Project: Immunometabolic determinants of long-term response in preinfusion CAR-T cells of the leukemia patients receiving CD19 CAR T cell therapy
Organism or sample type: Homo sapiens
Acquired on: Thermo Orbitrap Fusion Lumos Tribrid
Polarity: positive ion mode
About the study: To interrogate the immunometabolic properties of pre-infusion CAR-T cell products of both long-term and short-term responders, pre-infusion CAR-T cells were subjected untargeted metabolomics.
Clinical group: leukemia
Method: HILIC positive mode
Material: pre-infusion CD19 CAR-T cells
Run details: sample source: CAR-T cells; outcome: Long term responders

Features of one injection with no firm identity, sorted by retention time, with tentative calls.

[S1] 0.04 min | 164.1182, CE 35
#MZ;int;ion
54.0338;29;C3H4N+ loss of C6H10N2
55.0372;10;
55.0542;17;C4H7+ loss of C5H7N3
81.0447;15;C4H5N2+ loss of C5H9N
82.0525;12;
82.0651;35;C5H8N+ loss of C4H6N2
119.0353;10;
121.0887;19;C8H11N+•
122.0714;18;C6H8N3+ loss of C3H6
123.0668;11;
123.0747;11;
123.0918;54;C7H11N2+ loss of C2H3N
136.0619;51;
164.1184;100;C9H14N3+ (precursor)
Result: Ion formula probably C9H14N3+. The call may need more than this one scan. The spectrum may be mixed.

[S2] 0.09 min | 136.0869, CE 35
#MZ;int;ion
54.0338;8;C3H4N+ loss of C4H6N2
67.0291;7;C3H3N2+ loss of C4H7N
68.0495;10;C4H6N+ loss of C3H4N2
92.0243;17;C4H2N3+ loss of C3H8
94.0400;15;C4H4N3+ loss of C3H6
95.0604;25;C5H7N2+ loss of C2H3N
96.0682;15;
108.0809;3;
109.0510;7;
109.0761;22;C6H9N2+ loss of HCN
119.0354;100;
119.0604;3;
121.0888;9;
136.0870;62;C7H10N3+ (precursor)
Result: The ion is C7H10N3+. The spectrum may be mixed.

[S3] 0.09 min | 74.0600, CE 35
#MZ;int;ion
53.0134;15;
56.0494;59;C3H6N+ loss of H2O
74.0600;100;C3H8NO+ (precursor)
Result: Ion C3H8NO+, likely [M+H]+ of C3H7NO; structure open. The spectrum may be mixed.
Candidates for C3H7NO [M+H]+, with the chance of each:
  N-Methylacetamide, CNC(C)=O, p=27%
  Dimethylformamide, CN(C)C=O, p=11%
  Propanamide, CCC(N)=O, p=5%
  Oxazolidine, C1COCN1, p=4%
  Acetone oxime, CC(C)=NO, p=3%
  none of these, p=50%

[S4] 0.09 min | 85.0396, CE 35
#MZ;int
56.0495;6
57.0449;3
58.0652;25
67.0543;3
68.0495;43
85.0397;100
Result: Ion C3H5N2O+, likely [M+H]+ of C3H4N2O; structure open. The spectrum may be mixed.

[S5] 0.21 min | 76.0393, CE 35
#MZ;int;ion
50.7120;8;
58.0288;7;C2H4NO+ loss of H2O
58.1460;4;
59.0365;100;
61.1054;5;
67.9039;5;
76.0392;61;C2H6NO2+ (precursor)
Result: Ion C2H6NO2+, likely [M+H]+ of C2H5NO2; structure open.
Candidates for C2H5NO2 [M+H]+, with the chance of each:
  N,N-dihydroxyethenamine, C=CN(O)O, p=27%
  Acetohydroxamic acid, CC(=O)NO, p=10%
  Glycine, NCC(=O)O, p=9%
  Nitroethane, CC[N+](=O)[O-], p=6%
  none of these, p=48%

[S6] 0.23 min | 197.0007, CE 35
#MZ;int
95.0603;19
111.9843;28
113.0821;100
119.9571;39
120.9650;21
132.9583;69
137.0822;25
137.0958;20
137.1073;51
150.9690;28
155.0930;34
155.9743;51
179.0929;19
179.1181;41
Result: No formula scored well. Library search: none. The spectrum may be mixed.

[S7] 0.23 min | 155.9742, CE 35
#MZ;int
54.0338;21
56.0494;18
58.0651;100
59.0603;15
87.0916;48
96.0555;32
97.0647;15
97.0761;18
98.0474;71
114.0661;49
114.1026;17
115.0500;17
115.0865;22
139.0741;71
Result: No formula scored well. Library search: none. The spectrum may be mixed.

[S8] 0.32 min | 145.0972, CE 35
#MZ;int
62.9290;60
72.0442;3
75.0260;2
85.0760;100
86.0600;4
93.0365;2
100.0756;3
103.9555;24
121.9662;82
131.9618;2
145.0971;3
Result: Ion C6H13N2O2+, likely [M+H]+ of C6H12N2O2; structure open. Much of the strong signal is not assigned to this ion. The spectrum may be mixed.

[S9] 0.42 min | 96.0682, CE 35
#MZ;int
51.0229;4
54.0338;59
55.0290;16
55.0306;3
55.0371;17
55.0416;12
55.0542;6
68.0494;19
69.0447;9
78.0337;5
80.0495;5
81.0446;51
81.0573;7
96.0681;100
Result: Low-mass fragments fit 81.0446 C4H5N2+, 80.0495 C5H6N+, 69.0447 C3H5N2+, 68.0494 C4H6N+, 55.0542 C4H7+, 55.0290 C2H3N2+, 54.0338 C3H4N+, 51.0229 C4H3+. No formula scored well. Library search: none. The spectrum may be mixed.

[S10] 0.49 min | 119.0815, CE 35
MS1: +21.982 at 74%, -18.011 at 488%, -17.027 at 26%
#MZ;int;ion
59.0603;100;C2H7N2+ loss of C2H4O2
61.0283;3;
65.0385;3;
78.0338;2;
85.0760;3;
87.0552;19;C3H7N2O+ loss of CH4O
91.0542;8;
92.0493;4;
96.0443;5;
119.0817;2;C4H11N2O2+ (precursor)
Result: Ion formula probably C4H11N2O2+.

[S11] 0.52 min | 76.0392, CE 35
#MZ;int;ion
50.7121;8;
52.1334;5;
52.9330;5;
58.0288;9;C2H4NO+ loss of H2O
59.0365;100;
71.9742;5;
72.4884;4;
73.3929;5;
76.0392;67;C2H6NO2+ (precursor)
Result: Ion C2H6NO2+, likely [M+H]+ of C2H5NO2; structure open.
Candidates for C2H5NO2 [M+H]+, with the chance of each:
  N,N-dihydroxyethenamine, C=CN(O)O, p=24%
  Glycine, NCC(=O)O, p=11%
  Acetohydroxamic acid, CC(=O)NO, p=9%
  Nitroethane, CC[N+](=O)[O-], p=6%
  none of these, p=50%

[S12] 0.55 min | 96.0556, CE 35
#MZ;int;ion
54.0338;89;C3H4N+ loss of CH2N2
55.0290;21;C2H3N2+ loss of C2H3N
55.0371;22;
55.0416;18;
55.0542;6;
56.0494;4;C3H6N+ loss of CN2
68.0494;26;
69.0447;15;C3H5N2+ loss of HCN
78.0338;11;
79.0542;9;
80.0494;9;
81.0447;60;
81.0572;13;
96.0556;100;C4H6N3+ (precursor)
Result: Ion formula probably C4H6N3+. The spectrum may be mixed.
Candidates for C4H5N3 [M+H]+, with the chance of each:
  2-aminopyrimidine, Nc1ncccn1, p=14%
  none of these, p=86%

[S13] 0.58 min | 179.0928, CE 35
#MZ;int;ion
56.0131;13;C2H2NO+ loss of C6H9N3
68.0495;10;C4H6N+ loss of C4H5N3O
69.0447;9;C3H5N2+ loss of C5H6N2O
95.0604;27;C5H7N2+ loss of C3H4N2O
96.0557;11;C4H6N3+ loss of C4H5NO
97.0396;12;C4H5N2O+ loss of C4H6N2
110.0713;15;C5H8N3+ loss of C3H3NO
115.9640;14;
120.0557;9;C6H6N3+ loss of C2H5NO
120.0809;26;
137.0823;100;C6H9N4+ loss of C2H2O
138.0663;9;C6H8N3O+ loss of C2H3N
141.0660;14;
179.0930;40;C8H11N4O+ (precursor)
Result: Ion C8H11N4O+, likely [M+H]+ of C8H10N4O; structure open. The spectrum may be mixed.

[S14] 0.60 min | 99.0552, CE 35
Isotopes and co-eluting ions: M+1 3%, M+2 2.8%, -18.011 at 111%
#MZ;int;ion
54.0338;12;C3H4N+ loss of CH3NO
55.0372;10;
56.0495;20;C3H6N+ loss of HNCO
57.0447;13;C2H5N2+ loss of C2H2O
58.0287;10;C2H4NO+ loss of C2H3N
58.0481;4;
58.0651;4;
71.0603;17;C3H7N2+ loss of CO
72.0444;13;C3H6NO+ loss of HCN
81.0447;9;C4H5N2+ loss of H2O
82.0418;3;
82.0481;21;
82.0651;16;
99.0553;100;C4H7N2O+ (precursor)
Result: The ion is C4H7N2O+.

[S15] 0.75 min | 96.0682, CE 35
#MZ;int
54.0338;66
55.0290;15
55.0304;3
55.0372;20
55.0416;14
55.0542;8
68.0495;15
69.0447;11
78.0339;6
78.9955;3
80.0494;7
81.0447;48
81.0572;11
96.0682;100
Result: Low-mass fragments fit 81.0447 C4H5N2+, 80.0494 C5H6N+, 69.0447 C3H5N2+, 68.0495 C4H6N+, 55.0542 C4H7+, 55.0290 C2H3N2+, 54.0338 C3H4N+. No formula scored well. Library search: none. The spectrum may be mixed.

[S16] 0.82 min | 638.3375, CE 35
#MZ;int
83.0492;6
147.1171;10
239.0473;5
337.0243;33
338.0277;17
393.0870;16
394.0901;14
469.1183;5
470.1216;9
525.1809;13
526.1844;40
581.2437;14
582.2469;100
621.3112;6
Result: The ion is C33H54NO7P2+. This ion alone may not settle the call. Much of the strong signal is not assigned to this ion. The spectrum may be mixed.

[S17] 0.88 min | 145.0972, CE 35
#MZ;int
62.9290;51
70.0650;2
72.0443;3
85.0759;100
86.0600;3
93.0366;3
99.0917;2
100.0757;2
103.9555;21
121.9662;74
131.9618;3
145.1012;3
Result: Ion formula probably C6H13N2O2+. This ion alone may not settle the call. Much of the strong signal is not assigned to this ion. The spectrum may be mixed.

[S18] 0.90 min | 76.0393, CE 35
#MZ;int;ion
50.2401;4;
50.7120;16;
52.0207;4;
58.0288;5;C2H4NO+ loss of H2O
59.0365;100;
67.8068;4;
76.0393;64;C2H6NO2+ (precursor)
Result: Ion C2H6NO2+, likely [M+H]+ of C2H5NO2; structure open.
Candidates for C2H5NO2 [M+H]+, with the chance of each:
  N,N-dihydroxyethenamine, C=CN(O)O, p=30%
  Glycine, NCC(=O)O, p=9%
  Acetohydroxamic acid, CC(=O)NO, p=8%
  Nitroethane, CC[N+](=O)[O-], p=6%
  none of these, p=47%

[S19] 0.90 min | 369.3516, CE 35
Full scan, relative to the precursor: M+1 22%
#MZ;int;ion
81.0699;25;C6H9+
83.0492;32;
95.0856;27;C7H11+
105.0700;12;C8H9+
107.0856;15;C8H11+
109.1012;29;C8H13+
119.0857;14;C9H11+
133.1013;16;C10H13+
135.1169;27;C10H15+
147.1171;48;C11H15+
161.1327;32;C12H17+
175.1484;13;C13H19+ loss of C14H26
313.1206;52;
369.3521;100;C27H45+ (precursor)
Result: The ion is C27H45+.

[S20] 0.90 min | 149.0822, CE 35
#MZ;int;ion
65.0385;100;C5H5+ loss of C2H4N4
67.0290;80;C3H3N2+ loss of C4H6N2
81.0446;14;C4H5N2+ loss of C3H4N2
93.0334;25;
93.0698;8;
107.0604;13;C6H7N2+ loss of CH2N2
108.0556;24;C5H6N3+ loss of C2H3N
108.0682;29;C6H8N2+•
111.0440;24;
121.0285;85;
121.0396;39;
122.0713;32;C6H8N3+ loss of HCN
140.0818;7;
149.0823;70;C7H9N4+ (precursor)
Result: Ion C7H9N4+, likely [M+H]+ of C7H8N4; structure open. The spectrum may be mixed.
Candidates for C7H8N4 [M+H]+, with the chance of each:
  5,7-dimethyl-[1,2,4]triazolo[1,5-a]pyrimidine, Cc1cc(C)n2ncnc2n1, p=6%
  (4,6-Dimethylpyrimidin-2-yl)cyanamide, Cc1cc(C)nc(NC#N)n1, p=6%
  5,7-Dimethyl-[1,2,4]triazolo[4,3-a]pyrimidine, Cc1cc(C)n2cnnc2n1, p=4%
  none of these, p=84%

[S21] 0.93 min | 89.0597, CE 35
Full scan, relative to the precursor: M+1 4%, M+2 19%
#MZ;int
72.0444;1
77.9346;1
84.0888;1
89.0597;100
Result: Ion formula probably C4H9O2+. May be an in-source fragment.

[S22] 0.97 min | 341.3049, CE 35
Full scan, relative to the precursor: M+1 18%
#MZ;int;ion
67.0541;5;C5H7+
69.0697;5;C5H9+
71.0854;13;C5H11+
81.0697;8;C6H9+
83.0853;4;C6H11+
85.1011;7;C6H13+
95.0854;12;C7H11+
97.1010;4;C7H13+
109.1010;7;C8H13+
111.1168;2;C8H15+
123.1167;4;C9H15+
135.1169;2;C10H15+
285.2791;3;C18H37O2+ loss of C3H4O
341.3055;100;C21H41O3+ (precursor)
Result: Probably MG 18:0, C21H42O4, as [M+H-H2O]+.

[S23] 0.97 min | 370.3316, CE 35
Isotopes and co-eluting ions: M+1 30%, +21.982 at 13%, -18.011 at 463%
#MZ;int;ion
67.0544;10;C5H7+
69.0700;12;C5H9+
71.0856;20;C5H11+
81.0700;24;C6H9+
83.0857;17;C6H11+
95.0857;34;C7H11+
97.1014;20;C7H13+
109.1014;18;C8H13+
123.1171;11;C9H15+
245.2269;15;
263.2377;18;
281.2482;14;C18H33O2+ loss of C4H11NO
299.2589;30;C18H35O3+ loss of C4H9N
355.2850;100;
Result: Ion formula probably C22H44NO3+.

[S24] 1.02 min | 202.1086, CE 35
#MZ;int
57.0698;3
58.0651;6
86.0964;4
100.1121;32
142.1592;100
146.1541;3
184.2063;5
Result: Low-mass fragments fit 100.1121 C6H14N+, 58.0651 C3H8N+. No formula scored well. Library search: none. The spectrum may be mixed.

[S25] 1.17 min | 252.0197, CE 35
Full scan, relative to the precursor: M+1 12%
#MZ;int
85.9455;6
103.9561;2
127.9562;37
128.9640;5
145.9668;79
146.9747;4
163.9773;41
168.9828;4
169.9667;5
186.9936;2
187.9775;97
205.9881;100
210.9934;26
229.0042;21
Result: Likely inorganic or metal-containing ion.

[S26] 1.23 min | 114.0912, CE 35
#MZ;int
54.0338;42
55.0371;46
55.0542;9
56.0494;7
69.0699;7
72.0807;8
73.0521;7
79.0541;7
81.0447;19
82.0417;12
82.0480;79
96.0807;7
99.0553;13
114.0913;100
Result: Ion C6H12NO+, likely [M+H]+ of C6H11NO; structure open. The spectrum may be mixed.

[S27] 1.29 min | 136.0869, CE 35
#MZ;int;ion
54.0338;8;C3H4N+ loss of C4H6N2
67.0290;7;C3H3N2+ loss of C4H7N
68.0494;16;C4H6N+ loss of C3H4N2
91.0542;26;
92.0243;16;C4H2N3+ loss of C3H8
94.0400;19;C4H4N3+ loss of C3H6
95.0603;38;C5H7N2+ loss of C2H3N
96.0682;25;
109.0509;6;
109.0760;36;C6H9N2+ loss of HCN
119.0353;100;
119.0604;6;C7H7N2+ loss of NH3
121.0887;10;
136.0869;94;C7H10N3+ (precursor)
Result: The ion is C7H10N3+. The spectrum may be mixed.

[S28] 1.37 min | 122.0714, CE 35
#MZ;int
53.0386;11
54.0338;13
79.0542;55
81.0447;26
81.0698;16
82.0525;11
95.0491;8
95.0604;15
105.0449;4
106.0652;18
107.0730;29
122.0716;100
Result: The ion is C6H8N3+. The spectrum may be mixed.

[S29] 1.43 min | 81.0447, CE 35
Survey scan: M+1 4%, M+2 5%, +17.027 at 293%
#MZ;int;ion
54.0338;100;C3H4N+ loss of HCN
65.9935;7;
81.0447;39;C4H5N2+ (precursor)
Result: Ion C4H5N2+, likely [M+H]+ of C4H4N2; structure open.
Candidates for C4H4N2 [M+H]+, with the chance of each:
  Pyrimidine, c1cncnc1, p=20%
  Pyrazine, c1cnccn1, p=20%
  Pyridazine, c1ccnnc1, p=7%
  none of these, p=53%
